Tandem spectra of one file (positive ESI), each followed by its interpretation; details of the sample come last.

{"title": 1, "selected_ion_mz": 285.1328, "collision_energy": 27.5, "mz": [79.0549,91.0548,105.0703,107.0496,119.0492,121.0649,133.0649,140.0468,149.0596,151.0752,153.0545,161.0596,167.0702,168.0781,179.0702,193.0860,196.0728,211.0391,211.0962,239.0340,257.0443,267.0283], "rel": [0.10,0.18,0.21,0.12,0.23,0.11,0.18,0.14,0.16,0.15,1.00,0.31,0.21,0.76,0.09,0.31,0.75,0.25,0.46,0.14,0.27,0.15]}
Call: Ion C14H21O6+, likely [M+H]+ of C14H20O6; structure open.
Assigned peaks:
211.0962 C11H15O4+ (C3H6O2 lost)
196.0728 C10H12O4+•
193.0860 C11H13O3+ (C3H8O3 lost)
179.0702 C10H11O3+ (C4H10O3 lost)
168.0781 C9H12O3+•
167.0702 C9H11O3+ (C5H10O3 lost)
153.0545 C8H9O3+ (C6H12O3 lost)
151.0752 C9H11O2+ (C5H10O4 lost)
149.0596 C9H9O2+ (C5H12O4 lost)
140.0468 C7H8O3+•
133.0649 C9H9O+ (C5H12O5 lost)
121.0649 C8H9O+ (C6H12O5 lost)
119.0492 C8H7O+ (C6H14O5 lost)
107.0496 C7H7O+ (C7H14O5 lost)
105.0703 C8H9+ (C6H12O6 lost)
91.0548 C7H7+ (C7H14O6 lost)
79.0549 C6H7+

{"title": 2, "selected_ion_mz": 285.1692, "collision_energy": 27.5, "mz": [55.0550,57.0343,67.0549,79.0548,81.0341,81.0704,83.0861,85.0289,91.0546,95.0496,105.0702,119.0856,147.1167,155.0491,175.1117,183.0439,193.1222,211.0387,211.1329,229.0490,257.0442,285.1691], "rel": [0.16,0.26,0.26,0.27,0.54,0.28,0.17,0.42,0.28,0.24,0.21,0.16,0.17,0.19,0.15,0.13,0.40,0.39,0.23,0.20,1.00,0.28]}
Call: Ion C15H25O5+, likely [M+H]+ of C15H24O5; structure open.
Possible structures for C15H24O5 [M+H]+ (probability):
O=C(CCCCCCCc1ccco1)OCC(O)CO (in silico) (11%)
CCC=CCC1C(=O)CCC1CC(=O)OCC(O)CO (10%)
something else (79%)
Assigned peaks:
285.1691 C15H25O5+ (precursor)
211.1329 C12H19O3+ (C3H6O2 lost)
193.1222 C12H17O2+ (C3H8O3 lost)
175.1117 C12H15O+ (C3H10O4 lost)
155.0491 C11H7O+ (C4H18O4 lost)
147.1167 C11H15+ (C4H10O5 lost)
119.0856 C9H11+ (C6H14O5 lost)
105.0702 C8H9+ (C7H16O5 lost)
95.0496 C6H7O+ (C9H18O4 lost)
91.0546 C7H7+ (C8H18O5 lost)
85.0289 C4H5O2+
83.0861 C6H11+
81.0704 C6H9+
81.0341 C5H5O+
79.0548 C6H7+
67.0549 C5H7+
57.0343 C3H5O+
55.0550 C4H7+

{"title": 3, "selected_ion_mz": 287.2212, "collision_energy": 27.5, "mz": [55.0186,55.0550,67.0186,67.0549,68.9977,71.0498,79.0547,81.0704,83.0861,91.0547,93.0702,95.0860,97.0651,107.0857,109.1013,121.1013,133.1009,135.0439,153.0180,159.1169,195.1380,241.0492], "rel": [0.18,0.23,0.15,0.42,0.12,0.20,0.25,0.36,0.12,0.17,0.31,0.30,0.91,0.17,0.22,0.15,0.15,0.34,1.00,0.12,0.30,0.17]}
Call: Ion C16H31O4+, likely [M+H]+ of C16H30O4; structure open.
Assigned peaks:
133.1009 C10H13+ (C6H18O4 lost)
121.1013 C9H13+ (C7H18O4 lost)
109.1013 C8H13+ (C8H18O4 lost)
107.0857 C8H11+ (C8H20O4 lost)
97.0651 C6H9O+ (C10H22O3 lost)
95.0860 C7H11+ (C9H20O4 lost)
93.0702 C7H9+ (C9H22O4 lost)
91.0547 C7H7+ (C9H24O4 lost)
83.0861 C6H11+
81.0704 C6H9+
79.0547 C6H7+
71.0498 C4H7O+
68.9977 C3HO2+
67.0549 C5H7+
67.0186 C4H3O+
55.0550 C4H7+
55.0186 C3H3O+

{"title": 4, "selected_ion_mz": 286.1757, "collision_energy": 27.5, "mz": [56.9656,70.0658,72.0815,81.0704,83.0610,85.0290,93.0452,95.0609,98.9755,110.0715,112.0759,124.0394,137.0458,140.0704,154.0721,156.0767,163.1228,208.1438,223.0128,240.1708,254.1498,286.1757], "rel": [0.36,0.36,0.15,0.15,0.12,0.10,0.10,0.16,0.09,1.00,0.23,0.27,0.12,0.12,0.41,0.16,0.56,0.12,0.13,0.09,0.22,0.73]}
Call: Ion C13H24N3O4+, likely [M+H]+ of C13H23N3O4; structure open.
Assigned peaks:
286.1757 C13H24N3O4+ (precursor)
254.1498 C12H20N3O3+ (CH4O lost)
240.1708 C12H22N3O2+ (CH2O2 lost)
208.1438 C11H18N3O+ (C2H6O3 lost)
163.1228 C10H15N2+ (C3H9NO4 lost)
156.0767 C6H10N3O2+ (C7H14O2 lost)
140.0704 C7H10NO2+ (C6H14N2O2 lost)
124.0394 C6H6NO2+ (C7H18N2O2 lost)
110.0715 C5H8N3+ (C8H16O4 lost)
95.0609 C5H7N2+ (C8H17NO4 lost)
93.0452 C5H5N2+ (C8H19NO4 lost)
85.0290 C4H5O2+
83.0610 C4H7N2+
81.0704 C6H9+
72.0815 C4H10N+
70.0658 C4H8N+

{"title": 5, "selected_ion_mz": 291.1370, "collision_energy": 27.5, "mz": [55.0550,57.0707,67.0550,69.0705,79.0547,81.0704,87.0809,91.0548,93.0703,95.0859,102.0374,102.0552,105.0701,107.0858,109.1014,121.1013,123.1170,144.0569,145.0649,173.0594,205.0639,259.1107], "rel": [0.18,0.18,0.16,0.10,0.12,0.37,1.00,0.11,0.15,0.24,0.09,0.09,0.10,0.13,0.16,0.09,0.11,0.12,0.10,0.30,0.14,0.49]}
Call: Best ion formula, uncertain: C12H23N2O4S+.
Assigned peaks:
259.1107 C11H19N2O3S+ (CH4O lost)
205.0639 C7H13N2O3S+ (C5H10O lost)
145.0649 C10H9O+ (C2H14N2O3S lost)
144.0569 C10H8O+•
123.1170 C9H15+ (C3H8N2O4S lost)
121.1013 C9H13+ (C3H10N2O4S lost)
109.1014 C8H13+ (C4H10N2O4S lost)
107.0858 C8H11+ (C4H12N2O4S lost)
105.0701 C8H9+ (C4H14N2O4S lost)
102.0552 C4H8NO2+ (C8H15NO2S lost)
102.0374 C4H8NS+ (C8H15NO4 lost)
95.0859 C7H11+ (C5H12N2O4S lost)
93.0703 C7H9+ (C5H14N2O4S lost)
91.0548 C7H7+
87.0809 C5H11O+
81.0704 C6H9+
79.0547 C6H7+
69.0705 C5H9+
67.0550 C5H7+
57.0707 C4H9+
55.0550 C4H7+

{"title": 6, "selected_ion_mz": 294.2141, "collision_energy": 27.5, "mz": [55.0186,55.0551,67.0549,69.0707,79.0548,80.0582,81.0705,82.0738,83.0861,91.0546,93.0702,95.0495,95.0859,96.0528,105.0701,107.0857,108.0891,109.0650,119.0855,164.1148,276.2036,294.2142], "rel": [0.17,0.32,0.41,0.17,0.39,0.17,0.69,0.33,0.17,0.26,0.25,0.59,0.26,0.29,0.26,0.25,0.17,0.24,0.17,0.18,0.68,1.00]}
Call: Mass differences fit H2O to 276.2036. By mass alone: 95.0859 C7H11+, 93.0702 C7H9+, 91.0546 C7H7+, 83.0861 C6H11+, 81.0705 C6H9+, 79.0548 C6H7+. No confident formula. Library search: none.

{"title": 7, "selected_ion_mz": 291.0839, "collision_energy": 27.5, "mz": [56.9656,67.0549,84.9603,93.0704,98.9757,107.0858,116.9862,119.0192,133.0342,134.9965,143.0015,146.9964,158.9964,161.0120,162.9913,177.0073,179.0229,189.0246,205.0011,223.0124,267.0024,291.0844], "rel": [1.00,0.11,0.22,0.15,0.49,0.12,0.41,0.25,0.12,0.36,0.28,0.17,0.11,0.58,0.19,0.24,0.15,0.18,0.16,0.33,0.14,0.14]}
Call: Reads as calcium adduct ion (CaC7H20N2O6Na+).

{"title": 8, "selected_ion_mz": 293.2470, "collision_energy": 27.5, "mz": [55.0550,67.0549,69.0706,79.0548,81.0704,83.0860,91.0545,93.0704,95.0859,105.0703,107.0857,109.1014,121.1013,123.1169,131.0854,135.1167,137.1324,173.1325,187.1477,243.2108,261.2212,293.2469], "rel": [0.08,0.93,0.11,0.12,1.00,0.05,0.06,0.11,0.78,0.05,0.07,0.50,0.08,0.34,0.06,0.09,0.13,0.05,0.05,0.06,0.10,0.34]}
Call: Tentatively the lipid FA 18:3 methyl ester (C19H32O2, [M+H]+).
Assigned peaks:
293.2469 C19H33O2+ (precursor)
261.2212 C18H29O+ (CH4O lost)
243.2108 C18H27+ (CH6O2 lost)
137.1324 C10H17+ (C9H16O2 lost)
135.1167 C10H15+ (C9H18O2 lost)
131.0854 C10H11+ (C9H22O2 lost)
123.1169 C9H15+ (C10H18O2 lost)
121.1013 C9H13+ (C10H20O2 lost)
109.1014 C8H13+ (C11H20O2 lost)
107.0857 C8H11+ (C11H22O2 lost)
105.0703 C8H9+ (C11H24O2 lost)
95.0859 C7H11+ (C12H22O2 lost)
93.0704 C7H9+
91.0545 C7H7+
83.0860 C6H11+
81.0704 C6H9+
79.0548 C6H7+
69.0706 C5H9+
67.0549 C5H7+
55.0550 C4H7+

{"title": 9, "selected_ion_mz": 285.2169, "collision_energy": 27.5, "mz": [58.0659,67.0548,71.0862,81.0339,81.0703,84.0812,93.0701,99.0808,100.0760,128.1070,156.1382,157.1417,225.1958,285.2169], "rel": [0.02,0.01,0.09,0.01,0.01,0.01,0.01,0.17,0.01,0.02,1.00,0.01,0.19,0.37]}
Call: [M+H]+ of C15H28N2O3, probably peripentonine C, CCCCCC(=O)NCCCN1CCCC1CC(=O)O.
Possible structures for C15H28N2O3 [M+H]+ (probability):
peripentonine C, CCCCCC(=O)NCCCN1CCCC1CC(=O)O (80%)
something else (20%)
Assigned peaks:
285.2169 C15H29N2O3+ (precursor)
225.1958 C13H25N2O+ (C2H4O2 lost)
156.1382 C9H18NO+ (C6H11NO2 lost)
99.0808 C6H11O+ (C9H18N2O2 lost)
71.0862 C5H11+

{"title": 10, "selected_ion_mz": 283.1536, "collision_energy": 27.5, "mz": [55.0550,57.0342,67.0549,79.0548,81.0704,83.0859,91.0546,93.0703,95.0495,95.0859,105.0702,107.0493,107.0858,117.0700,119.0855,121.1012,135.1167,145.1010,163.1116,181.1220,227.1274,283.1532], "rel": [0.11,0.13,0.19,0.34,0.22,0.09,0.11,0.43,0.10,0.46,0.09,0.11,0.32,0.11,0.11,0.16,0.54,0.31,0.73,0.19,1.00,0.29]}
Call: Ion C15H23O5+, likely [M+H]+ of C15H22O5; structure open.
Assigned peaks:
283.1532 C15H23O5+ (precursor)
227.1274 C12H19O4+ (C3H4O lost)
181.1220 C11H17O2+ (C4H6O3 lost)
163.1116 C11H15O+ (C4H8O4 lost)
145.1010 C11H13+ (C4H10O5 lost)
135.1167 C10H15+ (C5H8O5 lost)
121.1012 C9H13+ (C6H10O5 lost)
119.0855 C9H11+ (C6H12O5 lost)
117.0700 C9H9+ (C6H14O5 lost)
107.0858 C8H11+ (C7H12O5 lost)
107.0493 C7H7O+ (C8H16O4 lost)
105.0702 C8H9+ (C7H14O5 lost)
95.0859 C7H11+ (C8H12O5 lost)
95.0495 C6H7O+ (C9H16O4 lost)
93.0703 C7H9+ (C8H14O5 lost)
91.0546 C7H7+ (C8H16O5 lost)
83.0859 C6H11+
81.0704 C6H9+
79.0548 C6H7+
67.0549 C5H7+
57.0342 C3H5O+
55.0550 C4H7+

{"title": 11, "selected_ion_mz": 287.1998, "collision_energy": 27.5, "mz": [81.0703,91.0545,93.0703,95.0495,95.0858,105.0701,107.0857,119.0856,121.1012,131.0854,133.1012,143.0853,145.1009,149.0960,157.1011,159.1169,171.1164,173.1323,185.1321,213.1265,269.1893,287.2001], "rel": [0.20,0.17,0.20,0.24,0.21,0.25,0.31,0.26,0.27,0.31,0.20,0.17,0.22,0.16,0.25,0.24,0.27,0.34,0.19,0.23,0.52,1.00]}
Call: Composition C19H27O2+; not identified further.
Assigned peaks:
287.2001 C19H27O2+ (precursor)
185.1321 C14H17+ (C5H10O2 lost)
173.1323 C13H17+ (C6H10O2 lost)
171.1164 C13H15+ (C6H12O2 lost)
159.1169 C12H15+ (C7H12O2 lost)
157.1011 C12H13+ (C7H14O2 lost)
149.0960 C10H13O+ (C9H14O lost)
145.1009 C11H13+ (C8H14O2 lost)
143.0853 C11H11+ (C8H16O2 lost)
133.1012 C10H13+ (C9H14O2 lost)
131.0854 C10H11+ (C9H16O2 lost)
121.1012 C9H13+ (C10H14O2 lost)
119.0856 C9H11+ (C10H16O2 lost)
107.0857 C8H11+ (C11H16O2 lost)
105.0701 C8H9+ (C11H18O2 lost)
95.0858 C7H11+ (C12H16O2 lost)
95.0495 C6H7O+ (C13H20O lost)
93.0703 C7H9+ (C12H18O2 lost)
91.0545 C7H7+ (C12H20O2 lost)
81.0703 C6H9+

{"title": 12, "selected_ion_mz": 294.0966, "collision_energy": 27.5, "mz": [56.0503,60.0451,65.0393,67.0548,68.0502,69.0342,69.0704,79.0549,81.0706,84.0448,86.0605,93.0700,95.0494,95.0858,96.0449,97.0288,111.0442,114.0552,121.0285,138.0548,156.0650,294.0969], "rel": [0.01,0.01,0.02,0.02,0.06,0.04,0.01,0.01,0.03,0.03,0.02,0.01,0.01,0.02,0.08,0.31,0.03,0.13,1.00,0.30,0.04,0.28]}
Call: Best ion formula, uncertain: C14H16NO6+.
Assigned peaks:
294.0969 C14H16NO6+ (precursor)
156.0650 C7H10NO3+ (C7H6O3 lost)
138.0548 C7H8NO2+ (C7H8O4 lost)
121.0285 C7H5O2+ (C7H11NO4 lost)
114.0552 C5H8NO2+ (C9H8O4 lost)
97.0288 C5H5O2+ (C9H11NO4 lost)
96.0449 C5H6NO+ (C9H10O5 lost)
68.0502 C4H6N+

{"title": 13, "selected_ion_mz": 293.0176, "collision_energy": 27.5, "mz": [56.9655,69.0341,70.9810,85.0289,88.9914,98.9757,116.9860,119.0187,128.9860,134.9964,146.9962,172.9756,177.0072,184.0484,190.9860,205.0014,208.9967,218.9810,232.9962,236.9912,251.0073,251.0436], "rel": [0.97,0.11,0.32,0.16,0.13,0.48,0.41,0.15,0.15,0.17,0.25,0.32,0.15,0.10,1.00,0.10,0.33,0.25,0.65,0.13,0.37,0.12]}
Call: Reads as calcium adduct ion (CaC8H13O9+).

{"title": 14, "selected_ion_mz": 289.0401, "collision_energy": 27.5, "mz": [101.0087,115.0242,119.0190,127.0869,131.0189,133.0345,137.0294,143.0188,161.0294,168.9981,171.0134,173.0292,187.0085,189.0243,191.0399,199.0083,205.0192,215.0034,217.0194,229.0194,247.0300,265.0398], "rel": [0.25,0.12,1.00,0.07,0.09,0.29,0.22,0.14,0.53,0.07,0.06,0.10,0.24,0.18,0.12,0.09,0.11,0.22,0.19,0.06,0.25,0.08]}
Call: Mass differences fit C2H2O to 247.0300. No confident formula. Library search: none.

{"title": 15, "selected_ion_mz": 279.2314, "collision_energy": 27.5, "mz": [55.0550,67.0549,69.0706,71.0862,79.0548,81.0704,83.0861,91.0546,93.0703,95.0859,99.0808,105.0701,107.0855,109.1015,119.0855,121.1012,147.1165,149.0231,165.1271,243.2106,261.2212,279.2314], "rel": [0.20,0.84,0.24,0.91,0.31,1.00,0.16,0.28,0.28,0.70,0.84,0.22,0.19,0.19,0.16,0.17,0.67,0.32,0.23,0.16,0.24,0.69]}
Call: Composition C18H31O2+; not identified further.
Assigned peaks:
279.2314 C18H31O2+ (precursor)
261.2212 C18H29O+ (H2O lost)
243.2106 C18H27+ (2 H2O lost)
165.1271 C11H17O+ (C7H14O lost)
147.1165 C11H15+ (C7H16O2 lost)
121.1012 C9H13+ (C9H18O2 lost)
119.0855 C9H11+ (C9H20O2 lost)
109.1015 C8H13+ (C10H18O2 lost)
107.0855 C8H11+ (C10H20O2 lost)
105.0701 C8H9+ (C10H22O2 lost)
99.0808 C6H11O+ (C12H20O lost)
95.0859 C7H11+ (C11H20O2 lost)
93.0703 C7H9+ (C11H22O2 lost)
91.0546 C7H7+ (C11H24O2 lost)
83.0861 C6H11+ (C12H20O2 lost)
81.0704 C6H9+ (C12H22O2 lost)
79.0548 C6H7+
71.0862 C5H11+
69.0706 C5H9+
67.0549 C5H7+
55.0550 C4H7+

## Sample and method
Source given for the study: Bombax ceiba
MS platform: Q Exactive
Title: Reference metabolome of Bombax ceiba, several tissues, redundant spectra removed
